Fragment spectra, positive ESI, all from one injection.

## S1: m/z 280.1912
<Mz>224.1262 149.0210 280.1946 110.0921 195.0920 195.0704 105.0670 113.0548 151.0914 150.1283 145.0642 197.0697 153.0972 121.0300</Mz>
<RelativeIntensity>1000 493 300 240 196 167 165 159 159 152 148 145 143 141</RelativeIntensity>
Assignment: C16H26NO3+; most likely C16H25NO3 as [M+H]+. No structure assigned. Much of the strong signal is not assigned to this ion. It comes off at 6.8 min.

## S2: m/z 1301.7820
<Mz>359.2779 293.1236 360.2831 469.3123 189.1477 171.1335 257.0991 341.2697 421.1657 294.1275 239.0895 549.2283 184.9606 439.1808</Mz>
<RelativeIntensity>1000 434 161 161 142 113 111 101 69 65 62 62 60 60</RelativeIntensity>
<assignment>"C20H39O5+" "C12H21O8+" "" "" "C10H21O3+" "" "" "C20H37O4+" "C25H25O6+" "" "C12H15O5+" "" "" "C18H31O12+"</assignment>
Assignment: C64H117O26+; most likely C64H116O26 as [M+H]+. No structure assigned. Confidence 0.76. It comes off at 7.0 min.

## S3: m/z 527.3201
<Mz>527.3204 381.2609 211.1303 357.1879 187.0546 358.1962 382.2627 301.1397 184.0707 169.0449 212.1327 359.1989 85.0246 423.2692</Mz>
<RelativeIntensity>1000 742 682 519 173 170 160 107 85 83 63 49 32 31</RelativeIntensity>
<assignment>"C26H48NaO9+ (precursor)" "C20H38NaO5+ (loss of C6H10O4)" "C10H20NaO3+" "" "" "" "" "" "" "" "" "" "" "C22H40NaO6+ (loss of C4H8O3)"</assignment>
Assignment: Likely Rha-C10-C10, CCCCCCCC(CC(=O)O)OC(=O)CC(CCCCCCC)OC1OC(C)C(O)C(O)C1O or a close isomer (C26H48O9, [M+Na]+). Likely class: Fatty Acyls. Confidence 0.79. It comes off at 7.5 min.
Candidates for C26H48O9 [M+Na]+, with the chance of each: Rha-C10-C10, CCCCCCCC(CC(=O)O)OC(=O)CC(CCCCCCC)OC1OC(C)C(O)C(O)C1O (0.79) | something else (0.21)

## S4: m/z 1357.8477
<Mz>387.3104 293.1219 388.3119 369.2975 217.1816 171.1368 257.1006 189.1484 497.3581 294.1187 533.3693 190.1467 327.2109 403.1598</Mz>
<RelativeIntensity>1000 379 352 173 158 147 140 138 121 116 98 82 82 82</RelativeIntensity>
<assignment>"C22H43O5+" "C12H21O8+" "" "C22H41O4+" "" "C10H19O2+" "C12H17O6+" "C10H21O3+" "C32H49O4+" "" "" "" "C25H27+" "C18H27O10+"</assignment>
Assignment: Tentative composition C68H125O26+. A better scan would help confirm this. Confidence 0.74. It comes off at 7.7 min.
Candidates for C34H62O13 [2M+H]+, with the chance of each: CCCCCCCCCC(CC(=O)OC(CCCCCCC)CC(=O)O)OC1OC(C)C(O)C(O)C1OC1OC(C)C(O)C(O)C1O (0.06) | CCCCCCCCCC(CC(=O)O)OC(=O)CC(CCCCCCC)OC1OC(C)C(O)C(O)C1OC1OC(C)C(O)C(O)C1O (0.04) | something else (0.90)

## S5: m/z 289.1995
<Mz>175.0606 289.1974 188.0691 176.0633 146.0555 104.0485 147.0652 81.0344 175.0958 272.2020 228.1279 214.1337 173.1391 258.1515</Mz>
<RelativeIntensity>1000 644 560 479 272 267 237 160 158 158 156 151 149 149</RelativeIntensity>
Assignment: By mass alone: 81.0344 C5H5O+. No formula scored well. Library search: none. It comes off at 7.7 min.

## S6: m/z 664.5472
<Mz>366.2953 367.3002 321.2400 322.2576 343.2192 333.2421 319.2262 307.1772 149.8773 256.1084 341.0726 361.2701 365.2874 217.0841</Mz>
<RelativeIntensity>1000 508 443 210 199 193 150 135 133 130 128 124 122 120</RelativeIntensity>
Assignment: Tentative composition C40H74NO6+. A better scan would help confirm this. It comes off at 7.8 min.

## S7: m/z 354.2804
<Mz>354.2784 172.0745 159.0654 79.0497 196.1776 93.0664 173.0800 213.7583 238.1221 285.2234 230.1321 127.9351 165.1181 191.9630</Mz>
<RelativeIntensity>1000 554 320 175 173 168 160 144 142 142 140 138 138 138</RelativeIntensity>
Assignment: Tentative composition C24H36NO+. A better scan would help confirm this. Much of the strong signal is not assigned to this ion. It comes off at 8.1 min.

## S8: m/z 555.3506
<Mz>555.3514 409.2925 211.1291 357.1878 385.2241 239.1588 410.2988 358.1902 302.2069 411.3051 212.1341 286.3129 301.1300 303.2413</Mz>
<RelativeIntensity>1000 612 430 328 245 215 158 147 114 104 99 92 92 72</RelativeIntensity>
<assignment>"C28H52NaO9+ (precursor)" "C22H42NaO5+ (loss of C6H10O4)" "C10H20NaO3+" "" "C20H33O7+ (loss of C8H19NaO2)" "" "" "" "" "C22H44NaO5+ (loss of C6H8O4)" "" "" "C14H21O7+" ""</assignment>
Assignment: Tentative composition C28H52NaO9+. Likely class: Fatty Acyls. Confidence 0.63. It comes off at 8.2 min.

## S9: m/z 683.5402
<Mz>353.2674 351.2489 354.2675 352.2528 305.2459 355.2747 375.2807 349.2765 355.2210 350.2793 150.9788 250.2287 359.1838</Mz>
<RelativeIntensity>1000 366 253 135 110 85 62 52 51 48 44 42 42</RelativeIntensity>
<assignment>"" "C19H36NaO4+" "" "" "" "" "" "" "" "" "" "" ""</assignment>
Assignment: Tentative composition C38H76NaO8+. A better scan would help confirm this. Confidence 0.86. It comes off at 8.6 min.

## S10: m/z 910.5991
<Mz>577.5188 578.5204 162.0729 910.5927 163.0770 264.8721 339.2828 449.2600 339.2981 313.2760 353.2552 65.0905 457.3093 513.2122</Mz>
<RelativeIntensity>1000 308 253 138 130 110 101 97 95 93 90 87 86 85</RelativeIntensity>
<assignment>"C37H69O4+" "" "" "C46H89NO14P+ (precursor)" "" "" "" "" "" "" "" "" "" "C21H38O12P+"</assignment>
Assignment: Tentative composition C46H89NO14P+. Confidence 0.58. It comes off at 8.6 min.

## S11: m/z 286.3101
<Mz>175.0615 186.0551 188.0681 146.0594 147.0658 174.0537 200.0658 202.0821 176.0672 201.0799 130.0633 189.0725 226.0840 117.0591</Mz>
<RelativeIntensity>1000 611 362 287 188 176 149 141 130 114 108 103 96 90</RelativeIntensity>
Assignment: Tentative composition C18H40NO+. Much of the strong signal is not assigned to this ion. It comes off at 8.7 min.

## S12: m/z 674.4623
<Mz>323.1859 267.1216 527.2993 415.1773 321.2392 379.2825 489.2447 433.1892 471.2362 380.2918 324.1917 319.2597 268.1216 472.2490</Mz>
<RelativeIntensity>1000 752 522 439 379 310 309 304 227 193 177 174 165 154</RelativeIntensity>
<assignment>"C18H27O5+" "C14H19O5+" "" "" "" "C23H39O4+" "C27H37O8+ (loss of C12H27N)" "" "" "" "" "" "" ""</assignment>
Assignment: Likely CC(C)(C)c1cc(CCC(=O)OCC(CO)(CO)COC(=O)CCc2cc(C(C)(C)C)c(O)c(C(C)(C)C)c2)cc(C(C)(C)C)c1O (C39H60O8, [M+NH4]+). A better scan would help confirm this. Confidence 0.73. It comes off at 8.7 min.
Candidates for C39H60O8 [M+NH4]+, with the chance of each: CC(C)(C)c1cc(CCC(=O)OCC(CO)(CO)COC(=O)CCc2cc(C(C)(C)C)c(O)c(C(C)(C)C)c2)cc(C(C)(C)C)c1O (0.73) | something else (0.27)

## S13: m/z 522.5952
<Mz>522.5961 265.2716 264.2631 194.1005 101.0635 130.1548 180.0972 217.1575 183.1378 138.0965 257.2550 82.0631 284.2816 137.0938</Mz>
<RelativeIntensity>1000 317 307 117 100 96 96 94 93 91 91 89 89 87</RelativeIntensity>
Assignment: Tentative composition C36H76N+. A better scan would help confirm this. It comes off at 8.7 min.

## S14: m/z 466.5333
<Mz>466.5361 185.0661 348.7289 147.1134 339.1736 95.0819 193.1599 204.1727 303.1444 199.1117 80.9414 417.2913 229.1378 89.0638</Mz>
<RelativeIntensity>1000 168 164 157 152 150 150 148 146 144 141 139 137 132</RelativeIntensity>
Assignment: Tentative composition C32H68N+. A better scan would help confirm this. Much of the strong signal is not assigned to this ion. It comes off at 8.9 min.

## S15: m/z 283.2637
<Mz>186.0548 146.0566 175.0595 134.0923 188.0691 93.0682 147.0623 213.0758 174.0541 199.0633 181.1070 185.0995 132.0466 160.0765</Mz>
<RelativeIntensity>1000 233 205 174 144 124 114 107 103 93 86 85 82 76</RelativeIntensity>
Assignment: Tentative composition C18H35O2+. Much of the strong signal is not assigned to this ion. It comes off at 9.0 min.

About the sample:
Species: Pseudomonas aeruginosa
MS platform: maXis
Strain: PA14
Treatment: no bicarbonate (control)
Study: Bicarbonate and Pseudomonas 3D
